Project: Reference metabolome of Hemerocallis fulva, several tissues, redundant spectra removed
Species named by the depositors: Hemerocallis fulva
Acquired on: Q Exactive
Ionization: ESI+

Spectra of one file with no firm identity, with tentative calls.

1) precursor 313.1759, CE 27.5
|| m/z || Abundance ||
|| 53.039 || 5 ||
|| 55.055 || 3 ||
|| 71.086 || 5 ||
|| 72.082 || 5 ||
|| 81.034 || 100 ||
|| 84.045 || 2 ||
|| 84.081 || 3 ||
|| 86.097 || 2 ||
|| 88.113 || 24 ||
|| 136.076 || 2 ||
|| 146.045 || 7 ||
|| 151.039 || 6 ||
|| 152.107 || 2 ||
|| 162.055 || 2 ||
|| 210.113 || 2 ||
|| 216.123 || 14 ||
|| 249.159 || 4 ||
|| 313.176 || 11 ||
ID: Best ion formula, uncertain: C15H25N2O5+. (p = 0.55).
Peaks: 53.039 = C4H5+ | 71.086 = C5H11+ | 72.082 = C4H10N+ | 81.034 = C5H5O+ | 88.113 = C5H14N+ | 146.045 = C5H8NO4+ | 151.039 = C8H7O3+ | 216.123 = C10H18NO4+ loss of C5H7NO | 249.159 = C14H21N2O2+ loss of CH2O2 + H2O | 313.176 = C15H25N2O5+ precursor

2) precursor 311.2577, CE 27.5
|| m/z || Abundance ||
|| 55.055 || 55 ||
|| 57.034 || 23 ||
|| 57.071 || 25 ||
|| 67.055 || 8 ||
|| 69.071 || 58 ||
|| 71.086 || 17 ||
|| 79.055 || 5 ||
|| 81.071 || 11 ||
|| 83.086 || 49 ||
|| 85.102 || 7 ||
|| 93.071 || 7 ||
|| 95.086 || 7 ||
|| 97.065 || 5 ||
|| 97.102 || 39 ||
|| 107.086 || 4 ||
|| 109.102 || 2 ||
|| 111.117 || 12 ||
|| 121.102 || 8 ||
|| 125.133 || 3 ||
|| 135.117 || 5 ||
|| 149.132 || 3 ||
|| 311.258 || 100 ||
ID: Tentatively the lipid MG 16:1 (C19H36O4, [M+H-H2O]+). (p = 0.52).
Peaks: 55.055 = C4H7+ | 57.034 = C3H5O+ | 57.071 = C4H9+ | 67.055 = C5H7+ | 69.071 = C5H9+ | 71.086 = C5H11+ | 79.055 = C6H7+ | 81.071 = C6H9+ | 83.086 = C6H11+ | 85.102 = C6H13+ | 93.071 = C7H9+ | 95.086 = C7H11+ | 97.065 = C6H9O+ | 97.102 = C7H13+ | 107.086 = C8H11+ | 109.102 = C8H13+ | 111.117 = C8H15+ | 121.102 = C9H13+ | 125.133 = C9H17+ | 135.117 = C10H15+ | 149.132 = C11H17+ | 311.258 = C19H35O3+ precursor

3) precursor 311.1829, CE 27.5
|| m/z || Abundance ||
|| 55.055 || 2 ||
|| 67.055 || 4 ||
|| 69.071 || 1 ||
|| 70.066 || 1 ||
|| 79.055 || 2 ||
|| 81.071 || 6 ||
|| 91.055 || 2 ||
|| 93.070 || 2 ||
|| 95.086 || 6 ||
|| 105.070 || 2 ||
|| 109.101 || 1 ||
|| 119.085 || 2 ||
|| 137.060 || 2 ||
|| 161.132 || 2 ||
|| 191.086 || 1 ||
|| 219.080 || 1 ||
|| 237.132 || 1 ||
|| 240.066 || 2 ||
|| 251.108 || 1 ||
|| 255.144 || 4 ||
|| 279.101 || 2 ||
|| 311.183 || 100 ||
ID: Fragments with one fitting formula: 119.085 C9H11+, 109.101 C8H13+, 105.070 C8H9+, 95.086 C7H11+, 93.070 C7H9+.

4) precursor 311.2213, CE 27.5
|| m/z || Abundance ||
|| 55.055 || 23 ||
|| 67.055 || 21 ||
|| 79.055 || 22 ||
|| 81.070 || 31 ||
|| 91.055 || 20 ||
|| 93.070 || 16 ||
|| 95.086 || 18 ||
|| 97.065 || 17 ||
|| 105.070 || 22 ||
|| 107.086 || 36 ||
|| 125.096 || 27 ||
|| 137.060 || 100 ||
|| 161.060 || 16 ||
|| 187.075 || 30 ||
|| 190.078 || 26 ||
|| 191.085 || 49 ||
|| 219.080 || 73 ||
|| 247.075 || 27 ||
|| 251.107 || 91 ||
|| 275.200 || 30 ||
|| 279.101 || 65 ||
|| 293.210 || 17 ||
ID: Best ion formula, uncertain: C18H31O4+. (p = 0.77).
Peaks: 55.055 = C4H7+ | 67.055 = C5H7+ | 79.055 = C6H7+ | 81.070 = C6H9+ | 91.055 = C7H7+ | 93.070 = C7H9+ | 95.086 = C7H11+ | 97.065 = C6H9O+ | 105.070 = C8H9+ | 107.086 = C8H11+ | 125.096 = C8H13O+ | 137.060 = C8H9O2+ | 161.060 = C10H9O2+ | 275.200 = C18H27O2+ loss of 2 H2O

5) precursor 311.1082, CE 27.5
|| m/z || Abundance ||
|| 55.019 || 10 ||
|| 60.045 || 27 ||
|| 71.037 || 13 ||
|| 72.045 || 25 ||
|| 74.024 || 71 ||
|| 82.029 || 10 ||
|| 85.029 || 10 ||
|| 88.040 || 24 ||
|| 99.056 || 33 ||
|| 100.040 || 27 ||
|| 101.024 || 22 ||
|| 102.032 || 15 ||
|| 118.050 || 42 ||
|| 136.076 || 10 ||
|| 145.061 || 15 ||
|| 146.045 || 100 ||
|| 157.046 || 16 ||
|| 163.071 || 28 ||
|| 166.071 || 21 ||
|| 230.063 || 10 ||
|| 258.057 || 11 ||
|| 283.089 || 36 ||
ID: Fragments with one fitting formula: 146.045 C5H8NO4+, 145.061 C5H9N2O3+, 118.050 C4H8NO3+, 101.024 C4H5O3+, 100.040 C4H6NO2+, 99.056 C4H7N2O+.

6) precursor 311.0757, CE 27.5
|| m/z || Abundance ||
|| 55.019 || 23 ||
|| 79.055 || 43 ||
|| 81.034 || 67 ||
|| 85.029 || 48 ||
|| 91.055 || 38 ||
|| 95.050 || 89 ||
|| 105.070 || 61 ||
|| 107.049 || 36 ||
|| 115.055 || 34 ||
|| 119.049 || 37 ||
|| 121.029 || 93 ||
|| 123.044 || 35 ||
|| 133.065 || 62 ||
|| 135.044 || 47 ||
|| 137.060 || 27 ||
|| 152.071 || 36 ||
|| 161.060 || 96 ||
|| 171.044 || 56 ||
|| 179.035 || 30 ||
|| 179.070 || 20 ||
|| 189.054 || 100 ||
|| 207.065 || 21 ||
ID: Neutral losses: C6H8O6 to 135.044. Fragments with one fitting formula: 152.071 C8H10NO2+, 123.044 C7H7O2+, 115.055 C9H7+, 107.049 C7H7O+, 105.070 C8H9+, 95.050 C6H7O+.

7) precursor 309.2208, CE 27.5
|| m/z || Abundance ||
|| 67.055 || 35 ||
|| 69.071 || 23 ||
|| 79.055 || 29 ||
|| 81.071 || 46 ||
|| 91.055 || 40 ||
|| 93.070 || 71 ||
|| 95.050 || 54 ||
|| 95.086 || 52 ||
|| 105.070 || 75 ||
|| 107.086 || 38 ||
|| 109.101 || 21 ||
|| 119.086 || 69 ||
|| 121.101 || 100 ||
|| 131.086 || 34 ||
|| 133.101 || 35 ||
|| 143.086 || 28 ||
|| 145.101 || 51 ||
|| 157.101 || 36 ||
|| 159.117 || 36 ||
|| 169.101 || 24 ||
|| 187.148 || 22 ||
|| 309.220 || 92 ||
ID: Ranked ion formulas (unconfirmed): C22H29O+ (72% of fragment height). Under C22H29O+: fragment formulas: 187.148 C14H19+, 169.101 C13H13+, 159.117 C12H15+, 157.101 C12H13+, 145.101 C11H13+, 143.086 C11H11+, 133.101 C10H13+, 131.086 C10H11+, 121.101 C9H13+, 119.086 C9H11+, 109.101 C8H13+, 107.086 C8H11+, 105.070 C8H9+, 95.086 C7H11+, 95.050 C6H7O+, 93.070 C7H9+, 91.055 C7H7+, 81.071 C6H9+, 79.055 C6H7+, 69.071 C5H9+, 67.055 C5H7+.

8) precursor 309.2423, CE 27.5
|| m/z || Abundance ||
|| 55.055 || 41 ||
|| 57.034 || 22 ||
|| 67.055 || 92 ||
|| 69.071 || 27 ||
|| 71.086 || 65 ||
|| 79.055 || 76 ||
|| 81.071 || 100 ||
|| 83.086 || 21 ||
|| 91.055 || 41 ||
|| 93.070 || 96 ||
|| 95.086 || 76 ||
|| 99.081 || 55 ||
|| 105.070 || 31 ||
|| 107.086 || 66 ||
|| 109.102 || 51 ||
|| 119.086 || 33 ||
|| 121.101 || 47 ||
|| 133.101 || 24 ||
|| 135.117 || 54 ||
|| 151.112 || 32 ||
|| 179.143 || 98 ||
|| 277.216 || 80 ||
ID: Probably FA 18:3;O methyl ester, C19H32O3, as [M+H]+. (p = 0.78).
Peaks: 55.055 = C4H7+ | 57.034 = C3H5O+ | 67.055 = C5H7+ | 69.071 = C5H9+ | 71.086 = C5H11+ | 79.055 = C6H7+ | 81.071 = C6H9+ | 83.086 = C6H11+ | 91.055 = C7H7+ | 93.070 = C7H9+ | 95.086 = C7H11+ | 99.081 = C6H11O+ | 105.070 = C8H9+ | 107.086 = C8H11+ | 109.102 = C8H13+ | 119.086 = C9H11+ | 121.101 = C9H13+ | 133.101 = C10H13+ | 135.117 = C10H15+ | 151.112 = C10H15O+ | 179.143 = C12H19O+ | 277.216 = C18H29O2+ loss of CH4O
